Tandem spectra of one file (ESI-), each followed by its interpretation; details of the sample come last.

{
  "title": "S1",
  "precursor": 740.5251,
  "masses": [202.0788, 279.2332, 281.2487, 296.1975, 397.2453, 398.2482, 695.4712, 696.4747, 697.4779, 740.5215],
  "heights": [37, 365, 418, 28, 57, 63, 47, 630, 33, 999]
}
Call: Likely formula C41H76NO8P ([M-H]-, ion C41H75NO8P-). Likely class: Glycerophospholipids. This scan alone may not settle the call.
Peak formulas, by exact mass: m/z 740.5215 precursor; m/z 696.4747 C39H69O8P-•; m/z 398.2482 C28H32NO-; m/z 281.2487 C18H33O2-; m/z 279.2332 C18H31O2-

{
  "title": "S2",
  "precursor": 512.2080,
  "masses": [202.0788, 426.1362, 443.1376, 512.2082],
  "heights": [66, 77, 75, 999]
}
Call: Ion formula probably C31H30NO6-.
Peak formulas, by exact mass: m/z 512.2082 precursor; m/z 443.1376 C26H21NO6-•

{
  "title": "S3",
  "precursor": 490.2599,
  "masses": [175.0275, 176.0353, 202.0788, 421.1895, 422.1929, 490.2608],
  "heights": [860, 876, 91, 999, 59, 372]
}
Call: Likely formula C30H37NO5 ([M-H]-, ion C30H36NO5-). This scan alone may not settle the call.
Peak formulas, by exact mass: m/z 490.2608 precursor; m/z 421.1895 C25H27NO5-•; m/z 176.0353 C9H6NO3-; m/z 175.0275 C9H5NO3-•

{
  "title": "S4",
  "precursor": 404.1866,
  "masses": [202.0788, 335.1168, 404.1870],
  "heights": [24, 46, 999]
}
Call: Likely formula C25H27NO4 ([M-H]-, ion C25H26NO4-). This scan alone may not settle the call.
Peak formulas, by exact mass: m/z 404.1870 precursor; m/z 335.1168 C20H17NO4-•

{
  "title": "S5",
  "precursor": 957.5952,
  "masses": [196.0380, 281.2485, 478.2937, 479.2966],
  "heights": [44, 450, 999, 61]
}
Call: Ion formula probably C46H91N2O14P2-.
Peak formulas, by exact mass: m/z 478.2937 C23H45NO7P-; m/z 281.2485 C18H33O2-; m/z 196.0380 C5H11NO5P-

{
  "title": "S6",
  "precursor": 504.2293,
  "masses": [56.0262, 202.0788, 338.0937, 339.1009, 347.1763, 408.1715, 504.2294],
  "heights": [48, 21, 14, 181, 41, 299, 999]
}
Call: Tentative formulas, best first: C32H30N3O3- 0.35. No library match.

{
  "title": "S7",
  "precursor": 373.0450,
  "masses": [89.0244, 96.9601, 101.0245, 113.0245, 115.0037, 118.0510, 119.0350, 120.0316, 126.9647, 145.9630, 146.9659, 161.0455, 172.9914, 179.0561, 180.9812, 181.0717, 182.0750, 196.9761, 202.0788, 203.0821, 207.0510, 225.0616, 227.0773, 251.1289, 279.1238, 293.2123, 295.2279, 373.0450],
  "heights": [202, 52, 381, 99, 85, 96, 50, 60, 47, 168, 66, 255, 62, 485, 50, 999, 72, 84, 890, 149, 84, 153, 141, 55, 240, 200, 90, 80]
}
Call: Small ions: 161.0455 C6H9O5-, 119.0350 C4H7O4-, 118.0510 C4H8NO3-, 115.0037 C4H3O4-, 113.0245 C5H5O3-, 101.0245 C4H5O3-, 89.0244 C3H5O3-. Often a marker: 161.0455 (hexose fragment), 89.0244 (lactate); isomers are possible. No formula scored well. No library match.

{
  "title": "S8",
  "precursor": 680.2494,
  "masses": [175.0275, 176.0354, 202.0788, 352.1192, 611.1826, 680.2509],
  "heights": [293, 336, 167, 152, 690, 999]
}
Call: Tentative formulas, best first: C31H42N3O12S- 0.18. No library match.

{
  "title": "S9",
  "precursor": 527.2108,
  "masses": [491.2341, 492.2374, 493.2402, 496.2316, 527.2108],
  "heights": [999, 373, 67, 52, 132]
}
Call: Likely formula C32H32N2O3 ([M+Cl]-, ion C32H32ClN2O3-). This scan alone may not settle the call.
Peak formulas, by exact mass: m/z 527.2108 precursor; m/z 491.2341 C32H31N2O3- (HCl lost)

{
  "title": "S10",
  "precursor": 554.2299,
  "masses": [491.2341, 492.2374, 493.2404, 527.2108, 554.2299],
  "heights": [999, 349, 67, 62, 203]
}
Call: Tentative formulas, best first: C23H42NO10P2- 0.38. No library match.

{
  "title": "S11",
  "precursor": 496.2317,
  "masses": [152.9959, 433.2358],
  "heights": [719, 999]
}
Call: Ion formula probably C21H39NO10P-. This scan alone may not settle the call.

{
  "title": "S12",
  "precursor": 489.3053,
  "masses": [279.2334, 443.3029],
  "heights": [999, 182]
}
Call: Likely formula C24H44O7 ([M+HCOO]-, ion C25H45O9-). Likely class: Fatty Acyls.
Peak formulas, by exact mass: m/z 279.2334 C18H31O2-

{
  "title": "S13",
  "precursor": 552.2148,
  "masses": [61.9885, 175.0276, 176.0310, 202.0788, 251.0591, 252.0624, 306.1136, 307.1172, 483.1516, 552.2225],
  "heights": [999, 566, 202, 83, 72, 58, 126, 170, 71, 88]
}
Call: Tentative formulas, best first: C32H30N3O6- 0.10. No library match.

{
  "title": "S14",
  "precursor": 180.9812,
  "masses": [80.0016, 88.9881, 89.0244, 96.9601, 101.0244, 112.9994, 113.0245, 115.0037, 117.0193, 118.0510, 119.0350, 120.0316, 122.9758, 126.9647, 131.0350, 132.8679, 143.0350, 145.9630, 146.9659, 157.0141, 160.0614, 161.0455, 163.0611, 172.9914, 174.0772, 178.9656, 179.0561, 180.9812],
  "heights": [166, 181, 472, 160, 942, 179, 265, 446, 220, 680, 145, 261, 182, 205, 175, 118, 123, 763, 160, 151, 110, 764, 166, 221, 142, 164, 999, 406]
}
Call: The ion is C4H5O6S-. This scan alone may not settle the call.

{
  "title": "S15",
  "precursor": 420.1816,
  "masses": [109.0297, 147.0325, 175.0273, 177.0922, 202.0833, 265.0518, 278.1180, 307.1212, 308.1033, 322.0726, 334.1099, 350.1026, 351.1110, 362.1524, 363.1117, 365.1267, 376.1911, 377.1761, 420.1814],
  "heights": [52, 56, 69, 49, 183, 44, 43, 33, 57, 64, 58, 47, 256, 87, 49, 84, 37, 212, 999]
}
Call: Precursor loses HNCO to 377.1761, CO2 to 376.1911. Tentative formulas, best first: C23H28F2NO2S- 0.81. Top candidate: [M-H]- of C23H29F2NO2S. Under C23H28F2NO2S-: fragments: 377.1761 C22H27F2OS-, 376.1911 C22H28F2NS-, 350.1026 C18H18F2NO2S-, 322.0726 C16H14F2NO2S-, 278.1180 C18H16NO2-, 177.0922 C11H13O2-, 109.0297 C6H5O2-. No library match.

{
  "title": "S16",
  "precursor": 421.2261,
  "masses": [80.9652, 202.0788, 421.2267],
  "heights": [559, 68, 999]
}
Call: Tentatively Docusate, CCCCC(CC)COC(=O)CC(C(=O)OCC(CC)CCCC)S(=O)(=O)O (C20H38O7S, [M-H]-). This scan alone may not settle the call.
Ranked candidates for C20H38O7S [M-H]-: 50% Docusate, CCCCC(CC)COC(=O)CC(C(=O)OCC(CC)CCCC)S(=O)(=O)O; 5% 1,4-dioctoxy-1,4-dioxobutane-2-sulfonic acid, CCCCCCCCOC(=O)CC(C(=O)OCCCCCCCC)S(=O)(=O)O; 4% 1,4-di(octan-4-yloxy)-1,4-dioxobutane-2-sulfonic acid, CCCCC(CCC)OC(=O)CC(C(=O)OC(CCC)CCCC)S(=O)(=O)O; 4% 2,3-bis(2-ethylhexyl)-2-sulfobutanedioic acid, CCCCC(CC)CC(C(=O)O)C(CC(CC)CCCC)(C(=O)O)S(=O)(=O)O; 4% 1,4-di(octan-3-yloxy)-1,4-dioxobutane-2-sulfonic acid, CCCCCC(CC)OC(=O)CC(C(=O)OC(CC)CCCCC)S(=O)(=O)O; 33% other
Peak formulas, by exact mass: m/z 421.2267 precursor; m/z 80.9652 HO3S-

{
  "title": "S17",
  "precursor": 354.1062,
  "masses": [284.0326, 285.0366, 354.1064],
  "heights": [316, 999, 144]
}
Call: The ion is C20H17O6-. The selected precursor is its M+1 isotope peak.

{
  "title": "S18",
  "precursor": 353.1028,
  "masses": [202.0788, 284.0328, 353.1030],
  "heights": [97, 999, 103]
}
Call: Likely formula C20H18O6 ([M-H]-, ion C20H17O6-).
Peak formulas, by exact mass: m/z 353.1030 precursor; m/z 284.0328 C15H8O6-•

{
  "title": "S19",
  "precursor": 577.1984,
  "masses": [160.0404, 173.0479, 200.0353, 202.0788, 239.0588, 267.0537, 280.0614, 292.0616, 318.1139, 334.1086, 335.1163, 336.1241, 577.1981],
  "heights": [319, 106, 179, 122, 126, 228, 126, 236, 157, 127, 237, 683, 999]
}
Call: Tentative formulas, best first: C34H29N2O7- 0.58. Top candidate: [M-H]- of C34H30N2O7. Under C34H29N2O7-: fragments: 336.1241 C20H18NO4-, 334.1086 C20H16NO4-, 318.1139 C20H16NO3-, 292.0616 C17H10NO4-, 280.0614 C16H10NO4-, 200.0353 C11H6NO3-, 160.0404 C9H6NO2-. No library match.
